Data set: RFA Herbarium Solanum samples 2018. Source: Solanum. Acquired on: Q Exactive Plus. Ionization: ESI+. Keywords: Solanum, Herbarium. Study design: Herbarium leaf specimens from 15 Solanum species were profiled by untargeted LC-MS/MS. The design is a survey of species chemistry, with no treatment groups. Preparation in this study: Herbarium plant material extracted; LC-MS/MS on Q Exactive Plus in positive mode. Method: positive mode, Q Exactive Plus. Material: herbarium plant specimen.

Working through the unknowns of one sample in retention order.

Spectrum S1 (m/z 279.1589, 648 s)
data = [(57.0341, 62, "C3H5O+"), (85.0649, 23, "C5H9O+"), (109.0650, 24, "C7H9O+"), (117.0698, 29, "C9H9+"), (119.0854, 49, "C9H11+"), (131.0855, 22, "C10H11+"), (143.0700, 56, "C7H11O3+"), (143.0851, 21, "C11H11+"), (145.1010, 19, "C11H13+"), (147.0439, 19, "C9H7O2+"), (149.0232, 45, "C8H5O3+"), (157.1012, 22, "C12H13+"), (159.1165, 100, "C12H15+"), (161.0805, 22, "C7H13O4+"), (163.0750, 19, "C10H11O2+"), (169.0998, 24), (187.1113, 74, "C13H15O+ (loss of C3H8O3)"), (197.1322, 49, "C15H17+ (loss of CH6O4)"), (215.1429, 59, "C15H19O+ (loss of CH2O2 + H2O)"), (243.1370, 24, "C16H19O2+ (loss of 2 H2O)"), (261.1476, 54, "C16H21O3+ (loss of H2O)"), (279.1599, 21, "precursor")]
Assignment: C16H23O4+; most likely C16H22O4 as [M+H]+. No structure assigned.

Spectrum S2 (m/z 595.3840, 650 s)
data = [(52.0018, 2), (59.9699, 2), (67.9002, 5), (67.9041, 8), (69.0338, 2), (69.0703, 6, "C5H9+"), (85.0287, 15, "C4H5O2+"), (97.0288, 6, "C5H5O2+"), (97.0651, 3), (115.0751, 5, "C6H11O2+"), (127.0392, 6, "C6H7O3+"), (145.0495, 5, "C6H9O4+"), (229.1945, 2), (253.1944, 9, "C19H25+"), (271.2052, 48, "C19H27O+"), (289.2154, 71, "C19H29O2+"), (415.3174, 6), (433.3306, 100, "C27H45O4+"), (595.3886, 15, "precursor")]
Assignment: C33H55O9+; most likely C33H54O9 as [M+H]+. No structure assigned.

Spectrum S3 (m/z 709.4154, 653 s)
data = [(69.0339, 3), (85.0286, 2), (87.0443, 5, "C4H7O2+"), (97.0286, 5, "C5H5O2+"), (109.1013, 4, "C8H13+"), (115.0390, 10, "C5H7O3+"), (125.0962, 4, "C8H13O+"), (127.1115, 3), (133.0493, 11, "C5H9O4+"), (151.1114, 3), (169.1220, 2), (231.1738, 8, "C16H23O+"), (379.2973, 4), (397.3090, 8, "C27H41O2+"), (415.3197, 100, "C27H43O3+")]
Assignment: C38H61O12+; most likely C38H60O12 as [M+H]+. No structure assigned.
Possible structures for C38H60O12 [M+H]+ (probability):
  0.07 CC1CCC2(OC1)OC1CC3C4CC=C5CC(OC6OC(COC7OCC(O)(CO)C7O)C(O)C(O)C6O)CCC5(C)C4CCC3(C)C1C2C (in silico)
  0.04 CC1CCC2(OC1)OC1CC3C4CC=C5CC(OC6OC(CO)C(O)C(O)C6OC6OCC(O)C(O)C6O)CCC5(C)C4CCC3(C)C1C2C
  0.03 CC1CCC2(OC1)OC1CC3C4CC=C5CC(OC6OC(CO)C(OC7OCC(O)(CO)C7O)C(O)C6O)CCC5(C)C4CCC3(C)C1C2C
  0.86 none of these

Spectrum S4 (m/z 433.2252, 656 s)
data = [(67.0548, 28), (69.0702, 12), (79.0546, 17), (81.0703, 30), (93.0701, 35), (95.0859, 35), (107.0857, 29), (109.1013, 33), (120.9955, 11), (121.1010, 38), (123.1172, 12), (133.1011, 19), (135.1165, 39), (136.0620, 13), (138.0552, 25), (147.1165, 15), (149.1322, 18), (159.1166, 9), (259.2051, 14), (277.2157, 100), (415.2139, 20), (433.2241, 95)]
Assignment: Mass differences fit H2O to 415.2139. Small ions: 159.1166 C12H15+, 149.1322 C11H17+, 147.1165 C11H15+, 138.0552 C7H8NO2+, 136.0620 C5H6N5+, 135.1165 C10H15+, 133.1011 C10H13+, 123.1172 C9H15+, 121.1010 C9H13+, 109.1013 C8H13+, 107.0857 C8H11+, 95.0859 C7H11+, 93.0701 C7H9+, 81.0703 C6H9+, 79.0546 C6H7+, 69.0702 C5H9+. Ranked ion formulas (unconfirmed): C24H34ClN2O3+, score 0.41. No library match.

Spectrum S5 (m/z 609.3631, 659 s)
data = [(269.1898, 46, "C19H25O+"), (271.2029, 7), (278.7003, 6), (287.2002, 52, "C19H27O2+"), (289.2159, 10, "C19H29O2+"), (305.2108, 10, "C19H29O3+"), (343.3088, 6), (371.2584, 9, "C24H35O3+"), (429.2990, 38, "C27H41O4+"), (445.2973, 9), (447.3085, 100), (609.3640, 18, "precursor")]
Assignment: C33H53O10+; most likely C33H52O10 as [M+H]+. No structure assigned. Class: Steroids and steroid derivatives.

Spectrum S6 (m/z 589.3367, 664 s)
data = [(69.0339, 2), (69.0704, 5, "C5H9+"), (85.0288, 13, "C4H5O2+"), (97.0288, 3), (97.0651, 3), (109.0288, 2), (109.0649, 5, "C7H9O+"), (115.0756, 5, "C6H11O2+"), (127.0391, 5, "C6H7O3+"), (145.0495, 5, "C6H9O4+"), (167.1065, 9, "C10H15O2+"), (265.1584, 4), (283.1686, 100, "C19H23O2+"), (313.2159, 4, "C21H29O2+"), (427.2836, 72, "C27H39O4+"), (589.3359, 28, "precursor")]
Assignment: C33H49O9+; most likely C33H48O9 as [M+H]+. No structure assigned.

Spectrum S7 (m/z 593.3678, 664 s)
data = [(69.0703, 4), (85.0288, 12, "C4H5O2+"), (97.0286, 4, "C5H5O2+"), (115.0756, 5, "C6H11O2+"), (127.0389, 3), (145.0491, 5, "C6H9O4+"), (159.1165, 3), (251.1791, 2), (269.1894, 100, "C19H25O+"), (287.1999, 7, "C19H27O2+"), (413.3018, 5), (431.3146, 90, "C27H43O4+"), (593.3703, 23, "precursor")]
Assignment: C33H53O9+; most likely C33H52O9 as [M+H]+. No structure assigned. Class: Steroids and steroid derivatives.

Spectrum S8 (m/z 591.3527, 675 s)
data = [(69.0704, 18, "C5H9+"), (73.0652, 3), (85.0287, 23, "C4H5O2+"), (97.0287, 5, "C5H5O2+"), (97.0653, 7, "C6H9O+"), (109.0649, 8, "C7H9O+"), (115.0754, 18, "C6H11O2+"), (127.0390, 6, "C6H7O3+"), (145.0496, 7, "C6H9O4+"), (145.1010, 4), (147.1167, 4, "C11H15+"), (167.1064, 11, "C10H15O2+"), (225.1638, 6, "C17H21+"), (239.1796, 5, "C18H23+"), (249.1635, 3), (267.1739, 37, "C19H23O+"), (285.1844, 100, "C19H25O2+"), (287.2007, 3), (315.2306, 11, "C21H31O2+"), (411.2899, 4), (429.2992, 92, "C27H41O4+"), (591.3527, 57, "precursor")]
Assignment: C33H51O9+; most likely C33H50O9 as [M+H]+. No structure assigned.
